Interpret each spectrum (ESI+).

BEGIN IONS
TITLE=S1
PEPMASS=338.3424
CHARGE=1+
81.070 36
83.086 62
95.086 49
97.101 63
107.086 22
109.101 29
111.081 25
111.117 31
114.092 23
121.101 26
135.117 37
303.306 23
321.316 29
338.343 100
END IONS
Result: Likely formula C22H43NO ([M+H]+, ion C22H44NO+). Estimated probability 0.98. Elutes at 498 s.
Peak assignments: 81.070: C6H9+; 83.086: C6H11+; 95.086: C7H11+; 97.101: C7H13+; 107.086: C8H11+; 109.101: C8H13+; 111.081: C7H11O+; 111.117: C8H15+; 114.092: C6H12NO+; 135.117: C10H15+; 303.306: C22H39+ (H2O + NH3 lost); 321.316: C22H41O+ (NH3 lost); 338.343: precursor

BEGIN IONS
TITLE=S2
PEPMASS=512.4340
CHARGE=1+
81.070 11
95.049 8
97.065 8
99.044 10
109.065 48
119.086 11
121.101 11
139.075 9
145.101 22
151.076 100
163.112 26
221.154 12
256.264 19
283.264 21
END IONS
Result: Ranked ion formulas (unconfirmed): C30H58NO5+, score 0.46. Fragments with one fitting formula: 163.112 C11H15O+, 145.101 C11H13+, 119.086 C9H11+, 109.065 C7H9O+, 99.044 C5H7O2+, 97.065 C6H9O+, 95.049 C6H7O+, 81.070 C6H9+. Elutes at 501 s.

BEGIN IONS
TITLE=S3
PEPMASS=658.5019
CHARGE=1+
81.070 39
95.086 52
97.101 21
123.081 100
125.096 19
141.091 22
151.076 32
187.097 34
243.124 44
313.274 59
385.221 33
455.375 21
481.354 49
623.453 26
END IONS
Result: Fragments with one fitting formula: 151.076 C9H11O2+, 141.091 C8H13O2+, 97.101 C7H13+, 95.086 C7H11+, 81.070 C6H9+. Elutes at 488 s.

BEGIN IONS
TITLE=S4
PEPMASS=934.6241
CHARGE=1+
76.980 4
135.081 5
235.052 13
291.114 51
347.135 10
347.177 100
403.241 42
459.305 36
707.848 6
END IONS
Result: Likely formula C28H43O3P ([2M+NH4]+, ion C56H90NO6P2+). This ion alone may not settle the call. Estimated probability 0.84. Elutes at 503 s.
Peak assignments: 235.052: C12H12O3P+; 291.114: C16H20O3P+; 347.177: C20H28O3P+

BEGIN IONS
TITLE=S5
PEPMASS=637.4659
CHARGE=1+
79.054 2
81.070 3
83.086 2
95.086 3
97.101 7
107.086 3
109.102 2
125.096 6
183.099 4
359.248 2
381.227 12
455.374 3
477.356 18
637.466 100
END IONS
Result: Best ion formula, uncertain: C35H66NaO8+. Elutes at 495 s.
Peak assignments: 79.054: C6H7+; 81.070: C6H9+; 83.086: C6H11+; 95.086: C7H11+; 97.101: C7H13+; 107.086: C8H11+; 109.102: C8H13+; 183.099: C8H16NaO3+; 381.227: C19H34NaO6+; 455.374: C27H51O5+; 477.356: C27H50NaO5+; 637.466: precursor

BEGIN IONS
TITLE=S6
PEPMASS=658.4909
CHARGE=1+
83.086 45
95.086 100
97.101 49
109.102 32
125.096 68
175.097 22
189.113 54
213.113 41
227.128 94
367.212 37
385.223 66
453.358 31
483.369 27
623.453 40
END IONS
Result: Best ion formula, uncertain: C36H68NO9+. Elutes at 499 s.
Peak assignments: 83.086: C6H11+; 95.086: C7H11+; 97.101: C7H13+; 109.102: C8H13+; 175.097: C8H15O4+; 189.113: C9H17O4+; 213.113: C11H17O4+; 227.128: C12H19O4+; 385.223: C20H33O7+; 453.358: C27H49O5+; 483.369: C28H51O6+; 623.453: C36H63O8+ (H2O + NH3 lost)

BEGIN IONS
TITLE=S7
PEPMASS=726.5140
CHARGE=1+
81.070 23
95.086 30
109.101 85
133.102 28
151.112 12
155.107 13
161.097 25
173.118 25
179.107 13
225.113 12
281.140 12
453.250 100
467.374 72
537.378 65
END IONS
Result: Best ion formula, uncertain: C40H72NO10+. A better scan would help confirm this. Estimated probability 0.66. Elutes at 504 s.
Peak assignments: 81.070: C6H9+; 95.086: C7H11+; 109.101: C8H13+; 151.112: C10H15O+; 155.107: C9H15O2+; 161.097: C11H13O+; 173.118: C9H17O3+; 179.107: C11H15O2+; 225.113: C12H17O4+; 453.250: C24H37O8+; 467.374: C28H51O5+; 537.378: C31H53O7+

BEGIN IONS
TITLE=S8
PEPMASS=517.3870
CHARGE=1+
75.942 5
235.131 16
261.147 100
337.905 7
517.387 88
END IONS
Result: Best ion formula, uncertain: C30H54NaO5+. Estimated probability 0.89. Elutes at 502 s.
Peak assignments: 235.131: C12H20NaO3+; 261.147: C14H22NaO3+; 517.387: precursor

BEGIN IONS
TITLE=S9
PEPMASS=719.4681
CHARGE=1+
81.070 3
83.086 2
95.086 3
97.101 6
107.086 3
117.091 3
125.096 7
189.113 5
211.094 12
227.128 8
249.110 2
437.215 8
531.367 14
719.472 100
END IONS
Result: Best ion formula, uncertain: C39H68NaO10+. Elutes at 489 s.
Peak assignments: 81.070: C6H9+; 83.086: C6H11+; 95.086: C7H11+; 97.101: C7H13+; 107.086: C8H11+; 117.091: C6H13O2+; 189.113: C9H17O4+; 211.094: C9H16NaO4+; 227.128: C12H19O4+; 249.110: C12H18NaO4+; 437.215: C21H34NaO8+; 719.472: precursor

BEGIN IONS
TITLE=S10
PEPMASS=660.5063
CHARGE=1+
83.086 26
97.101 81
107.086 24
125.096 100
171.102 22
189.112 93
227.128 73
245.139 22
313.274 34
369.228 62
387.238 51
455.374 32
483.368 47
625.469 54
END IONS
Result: Best ion formula, uncertain: C36H70NO9+. Elutes at 492 s.
Peak assignments: 83.086: C6H11+; 97.101: C7H13+; 107.086: C8H11+; 171.102: C9H15O3+; 189.112: C9H17O4+; 227.128: C12H19O4+; 245.139: C12H21O5+; 313.274: C19H37O3+; 387.238: C20H35O7+; 455.374: C27H51O5+; 483.368: C28H51O6+; 625.469: C36H65O8+ (H2O + NH3 lost)

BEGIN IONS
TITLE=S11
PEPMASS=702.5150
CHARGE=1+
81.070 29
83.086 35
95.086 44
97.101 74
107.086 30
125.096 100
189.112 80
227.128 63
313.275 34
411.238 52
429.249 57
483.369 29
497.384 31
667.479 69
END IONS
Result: Best ion formula, uncertain: C38H72NO10+. Elutes at 489 s.
Peak assignments: 81.070: C6H9+; 83.086: C6H11+; 95.086: C7H11+; 97.101: C7H13+; 107.086: C8H11+; 189.112: C9H17O4+; 227.128: C12H19O4+; 313.275: C19H37O3+; 429.249: C22H37O8+; 483.369: C28H51O6+; 497.384: C29H53O6+; 667.479: C38H67O9+ (H2O + NH3 lost)

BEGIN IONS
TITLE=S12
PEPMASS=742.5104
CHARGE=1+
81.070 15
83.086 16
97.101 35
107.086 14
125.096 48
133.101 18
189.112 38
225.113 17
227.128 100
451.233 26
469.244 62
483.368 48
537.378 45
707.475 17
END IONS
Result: Ranked ion formulas (unconfirmed): C40H72NO11+, score 0.74. Assuming C40H72NO11+: main product ions: 707.475 C40H67O10+, 537.378 C31H53O7+, 483.368 C28H51O6+, 469.244 C24H37O9+, 227.128 C12H19O4+, 225.113 C12H17O4+, 189.112 C9H17O4+, 107.086 C8H11+, 97.101 C7H13+, 83.086 C6H11+, 81.070 C6H9+. Mass differences fit H2O + NH3 to 707.475. Elutes at 487 s.

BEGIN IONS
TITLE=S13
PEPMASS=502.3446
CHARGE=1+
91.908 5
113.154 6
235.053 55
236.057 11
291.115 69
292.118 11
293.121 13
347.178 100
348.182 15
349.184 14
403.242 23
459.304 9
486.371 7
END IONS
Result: Ranked ion formulas (unconfirmed): C30H49NO3P+, score 0.11. Elutes at 503 s.

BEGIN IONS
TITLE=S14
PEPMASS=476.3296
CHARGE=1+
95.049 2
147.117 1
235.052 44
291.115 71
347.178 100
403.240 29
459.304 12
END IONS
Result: [M+NH4]+ of C28H43O3P; best candidate, uncertain: bis(2,4-ditert-butylphenyl) hydrogen phosphite, CC(C)(C)c1ccc(OP(O)Oc2ccc(C(C)(C)C)cc2C(C)(C)C)c(C(C)(C)C)c1. Estimated probability 0.57. Elutes at 503 s.
Structure candidates for C28H43O3P [M+NH4]+, most likely first: 0.57 bis(2,4-ditert-butylphenyl) hydrogen phosphite, CC(C)(C)c1ccc(OP(O)Oc2ccc(C(C)(C)C)cc2C(C)(C)C)c(C(C)(C)C)c1; 0.43 not listed
Peak assignments: 235.052: C12H12O3P+; 291.115: C16H20O3P+; 347.178: C20H28O3P+; 403.240: C24H36O3P+ (C4H11N lost); 459.304: C28H44O3P+ (NH3 lost)

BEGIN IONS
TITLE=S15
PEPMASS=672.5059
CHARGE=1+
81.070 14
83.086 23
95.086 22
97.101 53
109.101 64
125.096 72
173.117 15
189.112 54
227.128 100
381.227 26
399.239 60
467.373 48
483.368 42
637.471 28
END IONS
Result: Best ion formula, uncertain: C37H70NO9+. Elutes at 504 s.
Peak assignments: 81.070: C6H9+; 83.086: C6H11+; 95.086: C7H11+; 97.101: C7H13+; 109.101: C8H13+; 173.117: C9H17O3+; 189.112: C9H17O4+; 227.128: C12H19O4+; 399.239: C21H35O7+; 467.373: C28H51O5+; 483.368: C28H51O6+; 637.471: C37H65O8+ (H2O + NH3 lost)

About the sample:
Species named by the depositors: Homo sapiens
Acquired on: Q Exactive
Extract: ethanol
Setting: house
Material: surface swab
Data set: Homechem LCMS data
Tags: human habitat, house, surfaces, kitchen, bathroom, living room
